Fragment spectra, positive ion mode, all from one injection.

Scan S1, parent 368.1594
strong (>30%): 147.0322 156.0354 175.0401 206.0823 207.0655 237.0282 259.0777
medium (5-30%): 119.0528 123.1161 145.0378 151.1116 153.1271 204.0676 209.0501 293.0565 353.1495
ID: Small ions: 153.1271 C10H17O+, 151.1116 C10H15O+. Observed at 94 s.

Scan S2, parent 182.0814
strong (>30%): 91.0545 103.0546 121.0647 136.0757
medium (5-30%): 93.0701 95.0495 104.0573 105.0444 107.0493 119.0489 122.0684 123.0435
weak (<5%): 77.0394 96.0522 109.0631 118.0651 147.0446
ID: Likely Tyrosine, NC(Cc1ccc(O)cc1)C(=O)O (C9H11NO3, [M+H]+). Likely class: Carboxylic acids and derivatives. A better scan would help confirm this. Estimated probability 0.85. Observed at 22 s.
Annotated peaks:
  136.0757 C8H10NO+ tyrosine immonium
  123.0435 C7H7O2+
  121.0647 C8H9O+
  119.0489 C8H7O+
  118.0651 C8H8N+
  107.0493 C7H7O+ hydroxybenzyl
  103.0546 C8H7+
  95.0495 C6H7O+ (piece *c1ccc(O)cc1)
  93.0701 C7H9+
  91.0545 C7H7+ benzyl/tropylium
Candidates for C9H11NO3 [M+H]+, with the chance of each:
  Tyrosine, NC(Cc1ccc(O)cc1)C(=O)O, p=0.85
  not listed, p=0.15

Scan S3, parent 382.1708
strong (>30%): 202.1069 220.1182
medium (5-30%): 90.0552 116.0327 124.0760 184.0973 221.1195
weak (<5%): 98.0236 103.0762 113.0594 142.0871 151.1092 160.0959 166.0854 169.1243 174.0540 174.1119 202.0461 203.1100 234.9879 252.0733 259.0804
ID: Tentatively CC(C)(COC1OC(CO)C(O)C(O)C1O)C(O)C(=O)NCCC(=O)O or a related isomer (C15H27NO10, [M+H]+). Likely class: Fatty Acyls. Estimated probability 0.56. Observed at 46 s.
Annotated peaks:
  220.1182 C9H18NO5+
  202.1069 C9H16NO4+
  184.0973 C9H14NO3+
  142.0871 C7H12NO2+
  124.0760 C7H10NO+
  90.0552 C3H8NO2+
Candidates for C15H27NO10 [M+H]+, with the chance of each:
  CC(C)(COC1OC(CO)C(O)C(O)C1O)C(O)C(=O)NCCC(=O)O, p=0.24
  not listed, p=0.76

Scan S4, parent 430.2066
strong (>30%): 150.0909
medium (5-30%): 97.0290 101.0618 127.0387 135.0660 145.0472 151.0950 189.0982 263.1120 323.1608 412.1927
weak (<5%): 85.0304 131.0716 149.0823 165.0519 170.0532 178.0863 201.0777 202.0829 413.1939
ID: Small ions: 150.0909 C9H12NO+, 135.0660 C6H7N4+, 127.0387 C6H7O3+. Observed at 48 s.

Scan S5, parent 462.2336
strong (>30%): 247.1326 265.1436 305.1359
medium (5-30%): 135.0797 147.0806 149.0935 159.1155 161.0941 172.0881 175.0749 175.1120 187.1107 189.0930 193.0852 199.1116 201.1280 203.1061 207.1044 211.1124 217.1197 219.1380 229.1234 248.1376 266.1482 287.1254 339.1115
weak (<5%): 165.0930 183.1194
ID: Likely formula C21H32O10 ([M+NH4]+, ion C21H36NO10+). Estimated probability 0.95. Observed at 100 s.
Annotated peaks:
  265.1436 C15H21O4+
  247.1326 C15H19O3+
  219.1380 C14H19O2+
  211.1124 C15H15O+
  203.1061 C13H15O2+
  201.1280 C14H17O+
  199.1116 C14H15O+
  193.0852 C11H13O3+
  187.1107 C13H15O+
  175.1120 C12H15O+
  175.0749 C11H11O2+
  147.0806 C10H11O+
  135.0797 C9H11O+
Candidates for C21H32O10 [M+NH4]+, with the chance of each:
  dihydrophaseic acid 4-O-glucoside, CC(C=CC1(O)C2(C)COC1(C)CC(OC1OC(CO)C(O)C(O)C1O)C2)=CC(=O)O, p=0.19
  not listed, p=0.81

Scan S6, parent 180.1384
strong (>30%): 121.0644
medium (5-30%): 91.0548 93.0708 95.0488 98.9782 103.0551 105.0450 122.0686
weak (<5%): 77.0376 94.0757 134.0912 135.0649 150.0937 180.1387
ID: [M]+ of C11H18NO; best candidate, uncertain: Candicine, C[N+](C)(C)CCc1ccc(O)cc1. The call may need more than this one scan. Estimated probability 0.56. Observed at 29 s.
Annotated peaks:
  180.1387 precursor
  121.0644 C8H9O+
  103.0551 C8H7+
  95.0488 C6H7O+
  93.0708 C7H9+
  91.0548 C7H7+
Candidates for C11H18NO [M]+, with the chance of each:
  Candicine, C[N+](C)(C)CCc1ccc(O)cc1, p=0.56
  not listed, p=0.44

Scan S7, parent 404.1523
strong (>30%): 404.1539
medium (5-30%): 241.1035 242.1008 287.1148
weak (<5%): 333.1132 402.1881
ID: Best ion formula, uncertain: C15H27NNaO10+. Observed at 47 s.

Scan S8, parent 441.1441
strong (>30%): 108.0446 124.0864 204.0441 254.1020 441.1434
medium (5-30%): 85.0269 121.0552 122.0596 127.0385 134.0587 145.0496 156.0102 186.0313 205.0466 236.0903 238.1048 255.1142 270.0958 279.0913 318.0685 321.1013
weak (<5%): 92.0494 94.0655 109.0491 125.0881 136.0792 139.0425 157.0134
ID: Likely Cc1cc(C)nc(NS(=O)(=O)c2ccc(NC3OC(CO)C(O)C(O)C3O)cc2)n1 (C18H24N4O7S, [M+H]+). Estimated probability 0.76. Observed at 67 s.
Annotated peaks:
  441.1434 precursor
  321.1013 C14H17N4O3S+
  279.0913 C12H15N4O2S+ (piece *Nc1ccc(S(=O)(=O)Nc2nc(C)cc(C)n2)cc1)
  254.1020 C12H16NO5+ (piece *c1ccc(NC2OC(CO)C(O)C(O)C2O)cc1)
  156.0102 C4H4N4OS+•
  145.0496 C6H9O4+
  139.0425 C4H11O3S+
  136.0792 C5H14NOS+
  134.0587 C6H6N4+•
  127.0385 C6H7O3+
  124.0864 C6H10N3+ (piece *Nc1nc(C)cc(C)n1)
  122.0596 C7H8NO+
  108.0446 C6H6NO+
  94.0655 C6H8N+
  92.0494 C6H6N+
Candidates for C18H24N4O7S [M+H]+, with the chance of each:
  Cc1cc(C)nc(NS(=O)(=O)c2ccc(NC3OC(CO)C(O)C(O)C3O)cc2)n1, p=0.76
  not listed, p=0.24

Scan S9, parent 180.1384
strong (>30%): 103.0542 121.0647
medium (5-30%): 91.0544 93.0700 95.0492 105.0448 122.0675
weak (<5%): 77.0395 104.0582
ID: Likely Candicine, C[N+](C)(C)CCc1ccc(O)cc1 (C11H18NO, [M]+). Likely class: Benzene and substituted derivatives. Estimated probability 0.82. Observed at 25 s.
Annotated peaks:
  121.0647 C8H9O+ (piece *CCc1ccc(O)cc1)
  103.0542 C8H7+
  95.0492 C6H7O+ (piece *c1ccc(O)cc1)
  93.0700 C7H9+
  91.0544 C7H7+ benzyl/tropylium
  77.0395 C6H5+ phenyl
Candidates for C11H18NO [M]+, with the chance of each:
  Candicine, C[N+](C)(C)CCc1ccc(O)cc1, p=0.82
  not listed, p=0.18

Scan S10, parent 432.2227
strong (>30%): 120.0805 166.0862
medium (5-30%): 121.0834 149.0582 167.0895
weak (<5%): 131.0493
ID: Small ions: 166.0862 C9H12NO2+, 120.0805 C8H10N+. Observed at 34 s.

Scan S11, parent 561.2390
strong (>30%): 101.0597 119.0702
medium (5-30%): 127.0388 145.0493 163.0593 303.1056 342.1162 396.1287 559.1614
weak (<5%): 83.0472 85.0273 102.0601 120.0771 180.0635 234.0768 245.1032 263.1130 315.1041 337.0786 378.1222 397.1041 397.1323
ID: Small ions: 145.0493 C6H9O4+, 127.0388 C6H7O3+, 119.0702 C5H11O3+, 101.0597 C5H9O2+. Observed at 37 s.

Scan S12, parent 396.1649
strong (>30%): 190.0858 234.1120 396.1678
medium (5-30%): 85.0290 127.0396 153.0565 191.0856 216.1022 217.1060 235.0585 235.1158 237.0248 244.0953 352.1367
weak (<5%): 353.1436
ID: Precursor loses C6H10O5 to 234.1120, C6H12O6 to 216.1022. Observed at 94 s.

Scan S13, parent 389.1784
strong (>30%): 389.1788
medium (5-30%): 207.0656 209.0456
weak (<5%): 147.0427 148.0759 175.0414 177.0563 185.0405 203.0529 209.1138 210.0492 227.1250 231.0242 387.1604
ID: Precursor loses C6H10O5 to 227.1250, C6H12O6 to 209.1138. Observed at 120 s.

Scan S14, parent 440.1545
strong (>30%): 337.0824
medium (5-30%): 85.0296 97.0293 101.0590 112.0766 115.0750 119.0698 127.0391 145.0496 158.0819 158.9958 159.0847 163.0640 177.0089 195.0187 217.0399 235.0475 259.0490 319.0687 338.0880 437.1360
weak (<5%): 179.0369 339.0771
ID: Small ions: 145.0496 C6H9O4+, 127.0391 C6H7O3+, 119.0698 C5H11O3+, 115.0750 C6H11O2+. Observed at 42 s.

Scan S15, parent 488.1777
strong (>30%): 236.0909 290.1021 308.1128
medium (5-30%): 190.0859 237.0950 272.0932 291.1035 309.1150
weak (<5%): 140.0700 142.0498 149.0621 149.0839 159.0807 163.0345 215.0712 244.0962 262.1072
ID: Likely formula C21H29NO12 ([M+H]+, ion C21H30NO12+). Estimated probability 0.85. Observed at 86 s.
Annotated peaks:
  308.1128 C15H18NO6+
  290.1021 C15H16NO5+
  236.0909 C12H14NO4+
  190.0859 C11H12NO2+
  140.0700 C7H10NO2+

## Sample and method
Source given for the study: food metagenome
Instrument: maXis
Extract: ethanol-water
Method: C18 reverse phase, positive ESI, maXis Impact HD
Material: food
Project: GFOP - Food - Plate1-26;28
Tags: Food, Global FoodOmics, GFOP, Beverage
